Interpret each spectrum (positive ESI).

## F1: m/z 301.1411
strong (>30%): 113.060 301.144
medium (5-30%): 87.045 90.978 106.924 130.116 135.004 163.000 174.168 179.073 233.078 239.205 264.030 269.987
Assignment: Ion formula probably C16H22NaO4+. Elutes at 454 s.

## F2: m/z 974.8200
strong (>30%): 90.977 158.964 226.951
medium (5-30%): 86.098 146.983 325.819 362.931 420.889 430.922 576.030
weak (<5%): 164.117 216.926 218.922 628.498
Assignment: Likely salt cluster ion: C14H10O24F6Na13+. Elutes at 467 s.

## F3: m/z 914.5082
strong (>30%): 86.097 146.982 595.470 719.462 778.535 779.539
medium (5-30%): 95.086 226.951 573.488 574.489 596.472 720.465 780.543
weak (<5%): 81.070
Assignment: Small ions: 95.086 C7H11+, 86.097 C5H12N+. No formula scored well. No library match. Elutes at 465 s.

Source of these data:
Species: Zea mays
Acquired on: Q-Exactive
Sample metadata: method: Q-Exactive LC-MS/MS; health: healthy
Data set: 3D-Maize I
MassIVE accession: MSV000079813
